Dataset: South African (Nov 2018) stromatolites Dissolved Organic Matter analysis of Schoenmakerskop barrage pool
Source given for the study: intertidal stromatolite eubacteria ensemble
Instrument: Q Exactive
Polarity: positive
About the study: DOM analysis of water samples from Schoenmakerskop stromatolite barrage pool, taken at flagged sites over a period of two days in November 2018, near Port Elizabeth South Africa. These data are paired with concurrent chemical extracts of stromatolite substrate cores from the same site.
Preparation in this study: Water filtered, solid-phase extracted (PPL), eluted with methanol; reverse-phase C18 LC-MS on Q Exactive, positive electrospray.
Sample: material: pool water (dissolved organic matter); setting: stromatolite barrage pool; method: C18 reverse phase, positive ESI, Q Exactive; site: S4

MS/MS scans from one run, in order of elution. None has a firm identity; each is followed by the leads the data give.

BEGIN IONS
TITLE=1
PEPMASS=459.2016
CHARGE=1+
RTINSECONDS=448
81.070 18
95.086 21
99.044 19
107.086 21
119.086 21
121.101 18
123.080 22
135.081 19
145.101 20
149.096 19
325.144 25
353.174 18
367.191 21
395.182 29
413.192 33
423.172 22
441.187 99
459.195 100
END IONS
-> By mass alone: 119.086 C9H11+, 107.086 C8H11+, 95.086 C7H11+.

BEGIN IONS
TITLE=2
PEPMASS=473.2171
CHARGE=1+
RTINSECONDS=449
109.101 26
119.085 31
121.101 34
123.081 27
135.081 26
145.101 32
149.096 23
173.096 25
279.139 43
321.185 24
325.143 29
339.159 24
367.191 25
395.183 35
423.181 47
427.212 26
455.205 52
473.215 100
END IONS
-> Precursor loses CH2O2 to 427.212. Composition C26H33O8+; not identified further. (p = 0.98)

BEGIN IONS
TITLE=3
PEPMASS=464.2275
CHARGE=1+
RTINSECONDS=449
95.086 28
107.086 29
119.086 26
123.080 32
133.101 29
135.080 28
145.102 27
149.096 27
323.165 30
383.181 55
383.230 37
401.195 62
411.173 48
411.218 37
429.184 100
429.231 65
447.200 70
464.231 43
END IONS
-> Precursor loses NH3 to 447.200. Likely formula C24H30O8 ([M+NH4]+, ion C24H34NO8+). (p = 0.77)

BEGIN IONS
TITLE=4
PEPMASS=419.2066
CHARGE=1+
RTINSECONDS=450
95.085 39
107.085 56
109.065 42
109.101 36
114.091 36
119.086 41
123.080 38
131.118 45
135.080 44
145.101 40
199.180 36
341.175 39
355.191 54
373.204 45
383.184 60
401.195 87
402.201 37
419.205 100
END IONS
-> Precursor loses H2O to 401.195, CH2O2 + H2O to 355.191. Likely formula C23H30O7 ([M+H]+, ion C23H31O7+). (p = 0.71)

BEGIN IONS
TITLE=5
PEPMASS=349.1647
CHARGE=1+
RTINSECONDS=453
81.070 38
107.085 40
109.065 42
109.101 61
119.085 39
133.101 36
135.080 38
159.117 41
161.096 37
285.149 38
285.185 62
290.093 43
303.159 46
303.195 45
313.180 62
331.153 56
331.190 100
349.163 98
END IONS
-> Precursor loses H2O to 331.153, CH2O2 to 303.159, CH2O2 + H2O to 285.149. Composition C19H25O6+; not identified further. (p = 1.00)

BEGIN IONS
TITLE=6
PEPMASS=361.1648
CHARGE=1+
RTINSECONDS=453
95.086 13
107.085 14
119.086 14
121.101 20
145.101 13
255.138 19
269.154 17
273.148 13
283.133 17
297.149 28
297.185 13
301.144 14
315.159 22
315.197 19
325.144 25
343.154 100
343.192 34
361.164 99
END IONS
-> Precursor loses H2O to 343.154, 2 H2O to 325.144, CH2O2 to 315.159, CH2O2 + H2O to 297.149. Likely formula C20H24O6 ([M+H]+, ion C20H25O6+). (p = 0.76)

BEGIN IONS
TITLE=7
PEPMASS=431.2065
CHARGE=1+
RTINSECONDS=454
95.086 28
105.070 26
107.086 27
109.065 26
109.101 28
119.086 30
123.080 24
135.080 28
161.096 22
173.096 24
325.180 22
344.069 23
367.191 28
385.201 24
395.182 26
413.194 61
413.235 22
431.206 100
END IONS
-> Precursor loses CH2O2 to 385.201, CH2O2 + H2O to 367.191. Likely formula C24H30O7 ([M+H]+, ion C24H31O7+). (p = 0.84).
Chance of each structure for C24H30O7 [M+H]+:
31% Terretonin C, C=C1CC2(O)C3(C)CCC(=O)C(C)(C)C3=C(O)C(=O)C2(C)C2C(=O)OC(C)C(=O)C12C
5% CC1OC2OC(=O)C3(C)CC4C(C)C5=C(CC(=O)C4(C)C(C1=O)C23)C(C)(C)OC(=O)C5 (in silico)
3% C=C1CC2C3(C)C(=C(O)C(=O)C2(C)C2C(=O)OC(C)C(=O)C12C)C(C)(C)C(=O)CC3O (in silico)
61% not listed

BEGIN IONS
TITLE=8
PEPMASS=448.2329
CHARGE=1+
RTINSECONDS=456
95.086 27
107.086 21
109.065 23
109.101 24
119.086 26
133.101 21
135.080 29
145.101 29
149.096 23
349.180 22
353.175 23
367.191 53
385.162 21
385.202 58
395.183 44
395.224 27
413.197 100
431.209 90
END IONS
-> Likely formula C24H30O7 ([M+NH4]+, ion C24H34NO7+). (p = 0.77)

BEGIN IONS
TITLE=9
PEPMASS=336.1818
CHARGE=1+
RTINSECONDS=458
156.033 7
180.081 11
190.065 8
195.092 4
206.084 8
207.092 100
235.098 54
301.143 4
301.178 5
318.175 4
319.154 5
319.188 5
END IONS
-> [M+H]+ of C19H21N5O, probably N-[[4-[2-(2H-tetrazol-5-yl)phenyl]phenyl]methyl]pentanamide, CCCCC(=O)NCc1ccc(-c2ccccc2-c2nn[nH]n2)cc1. (p = 0.72).
Chance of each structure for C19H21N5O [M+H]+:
72% N-[[4-[2-(2H-tetrazol-5-yl)phenyl]phenyl]methyl]pentanamide, CCCCC(=O)NCc1ccc(-c2ccccc2-c2nn[nH]n2)cc1
28% not listed

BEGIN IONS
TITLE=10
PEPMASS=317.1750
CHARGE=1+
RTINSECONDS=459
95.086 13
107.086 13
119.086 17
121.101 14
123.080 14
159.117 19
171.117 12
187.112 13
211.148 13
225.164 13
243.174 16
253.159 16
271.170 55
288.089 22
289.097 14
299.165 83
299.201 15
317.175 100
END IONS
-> Precursor loses H2O to 299.165, CH2O2 to 271.170, CH2O2 + H2O to 253.159, C2H2O3 to 243.174. Composition C19H25O4+; not identified further. (p = 1.00)

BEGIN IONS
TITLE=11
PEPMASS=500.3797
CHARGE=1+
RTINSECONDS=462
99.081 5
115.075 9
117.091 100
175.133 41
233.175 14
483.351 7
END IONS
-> [M+NH4]+ of C24H50O9, probably PPG (8), CC(O)COC(C)COC(C)COC(C)COC(C)COC(C)COC(C)COC(C)CO. (p = 0.76).
Chance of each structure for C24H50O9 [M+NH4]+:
76% PPG (8), CC(O)COC(C)COC(C)COC(C)COC(C)COC(C)COC(C)COC(C)CO
5% OCCCOCCCOCCCOCCCOCCCOCCCOCCCOCCCO
4% CC(O)COC(C)COC(C)COC(C)COCC(C)OCC(C)OCC(C)OCC(C)O
15% not listed

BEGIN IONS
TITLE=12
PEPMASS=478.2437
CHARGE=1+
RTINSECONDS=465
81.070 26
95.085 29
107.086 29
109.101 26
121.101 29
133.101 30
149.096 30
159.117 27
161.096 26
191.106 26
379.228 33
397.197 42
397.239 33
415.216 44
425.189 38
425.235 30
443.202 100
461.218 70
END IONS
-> Precursor loses NH3 to 461.218. Likely formula C25H32O8 ([M+NH4]+, ion C25H36NO8+). (p = 0.94)

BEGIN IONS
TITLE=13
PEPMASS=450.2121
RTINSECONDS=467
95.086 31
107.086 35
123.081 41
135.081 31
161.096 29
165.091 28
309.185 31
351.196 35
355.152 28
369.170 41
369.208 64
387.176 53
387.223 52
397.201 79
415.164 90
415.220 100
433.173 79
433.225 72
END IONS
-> By mass alone: 165.091 C10H13O2+, 107.086 C8H11+, 95.086 C7H11+.

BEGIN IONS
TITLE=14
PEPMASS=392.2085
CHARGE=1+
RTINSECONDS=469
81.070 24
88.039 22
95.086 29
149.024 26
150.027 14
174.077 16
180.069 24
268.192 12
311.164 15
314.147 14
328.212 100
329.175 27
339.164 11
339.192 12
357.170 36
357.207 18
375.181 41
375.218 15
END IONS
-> Precursor loses NH3 to 375.181, H2O + NH3 to 357.170. Best ion formula, uncertain: C18H34NO6S+. This scan alone may not settle the call.

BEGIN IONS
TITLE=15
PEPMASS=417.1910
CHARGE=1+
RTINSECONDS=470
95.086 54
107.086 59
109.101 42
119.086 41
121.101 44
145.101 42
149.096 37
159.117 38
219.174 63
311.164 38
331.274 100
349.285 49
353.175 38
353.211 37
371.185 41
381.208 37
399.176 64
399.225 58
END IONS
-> Precursor loses CH2O2 to 371.185, CH2O2 + H2O to 353.175. Best ion formula, uncertain: C23H29O7+. (p = 0.72)

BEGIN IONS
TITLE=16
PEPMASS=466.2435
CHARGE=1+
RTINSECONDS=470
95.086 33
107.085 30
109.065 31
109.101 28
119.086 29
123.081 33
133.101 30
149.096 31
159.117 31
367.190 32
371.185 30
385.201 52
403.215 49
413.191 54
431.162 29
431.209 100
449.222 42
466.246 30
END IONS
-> Composition C24H36NO8+; not identified further. (p = 0.99)

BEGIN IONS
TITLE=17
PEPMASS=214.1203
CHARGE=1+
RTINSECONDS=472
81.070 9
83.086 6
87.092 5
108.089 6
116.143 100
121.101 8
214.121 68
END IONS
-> Composition C12H17NNaO+; not identified further. Another ion of the same compound would help confirm this.

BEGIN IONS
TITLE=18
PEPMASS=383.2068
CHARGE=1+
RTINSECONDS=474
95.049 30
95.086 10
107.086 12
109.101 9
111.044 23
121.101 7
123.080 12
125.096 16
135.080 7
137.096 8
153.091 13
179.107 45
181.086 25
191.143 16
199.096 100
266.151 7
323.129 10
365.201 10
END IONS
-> Best ion formula, uncertain: C20H31O7+. (p = 0.65)

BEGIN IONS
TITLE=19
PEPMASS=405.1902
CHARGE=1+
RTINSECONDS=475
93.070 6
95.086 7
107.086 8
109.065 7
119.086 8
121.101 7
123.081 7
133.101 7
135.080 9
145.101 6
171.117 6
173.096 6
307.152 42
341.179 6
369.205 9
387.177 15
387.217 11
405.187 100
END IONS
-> By mass alone: 119.086 C9H11+, 109.065 C7H9O+, 107.086 C8H11+.

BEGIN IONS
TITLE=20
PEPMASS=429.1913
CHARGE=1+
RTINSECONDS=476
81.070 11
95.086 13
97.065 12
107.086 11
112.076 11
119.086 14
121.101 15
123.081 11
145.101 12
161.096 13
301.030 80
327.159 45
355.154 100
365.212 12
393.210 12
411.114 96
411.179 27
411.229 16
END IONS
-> By mass alone: 145.101 C11H13+, 119.086 C9H11+, 95.086 C7H11+.

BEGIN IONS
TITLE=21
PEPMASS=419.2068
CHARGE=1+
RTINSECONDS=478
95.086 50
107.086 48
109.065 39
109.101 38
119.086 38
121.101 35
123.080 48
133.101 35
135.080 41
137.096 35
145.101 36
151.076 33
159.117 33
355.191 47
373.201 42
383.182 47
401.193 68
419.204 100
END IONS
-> Precursor loses CH2O2 to 373.201, CH2O2 + H2O to 355.191. Likely formula C23H30O7 ([M+H]+, ion C23H31O7+). (p = 0.72)

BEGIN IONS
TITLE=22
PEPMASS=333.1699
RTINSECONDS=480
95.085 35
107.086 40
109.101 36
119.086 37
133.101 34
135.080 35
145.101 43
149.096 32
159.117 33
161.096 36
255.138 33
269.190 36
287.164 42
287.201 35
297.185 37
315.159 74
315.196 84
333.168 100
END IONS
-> Precursor loses H2O to 315.159, CH2O2 to 287.164. Composition C19H25O5+; not identified further. (p = 1.00)

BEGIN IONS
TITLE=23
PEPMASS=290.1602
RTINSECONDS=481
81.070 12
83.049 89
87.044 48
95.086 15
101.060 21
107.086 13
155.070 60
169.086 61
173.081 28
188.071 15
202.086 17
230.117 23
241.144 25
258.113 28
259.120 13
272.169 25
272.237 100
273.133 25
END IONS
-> Precursor loses NH3 to 273.133. Likely formula C13H20O6 ([M+NH4]+, ion C13H24NO6+). (p = 0.95).
Chance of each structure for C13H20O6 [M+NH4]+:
10% CC1CCC(=O)OC(C)CC(=O)OC(C)CC(=O)O1 (in silico)
9% CCC1CC(=O)OC(C)CC(=O)OC(C)CC(=O)O1
81% not listed

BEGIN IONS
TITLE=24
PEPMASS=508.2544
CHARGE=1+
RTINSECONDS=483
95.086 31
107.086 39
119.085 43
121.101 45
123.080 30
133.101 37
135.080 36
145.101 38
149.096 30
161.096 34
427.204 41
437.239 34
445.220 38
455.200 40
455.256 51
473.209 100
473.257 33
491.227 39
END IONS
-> Precursor loses NH3 to 491.227. Likely formula C26H34O9 ([M+NH4]+, ion C26H38NO9+). (p = 0.96)

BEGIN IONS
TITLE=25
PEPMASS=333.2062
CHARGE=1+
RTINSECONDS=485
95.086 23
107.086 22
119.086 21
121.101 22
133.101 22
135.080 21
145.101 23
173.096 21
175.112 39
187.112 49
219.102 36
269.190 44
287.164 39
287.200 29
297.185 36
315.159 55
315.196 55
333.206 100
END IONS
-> Precursor loses H2O to 315.196, 2 H2O to 297.185, C2H6O to 287.164, CH2O2 + H2O to 269.190. Likely formula C20H28O4 ([M+H]+, ion C20H29O4+). (p = 0.75)
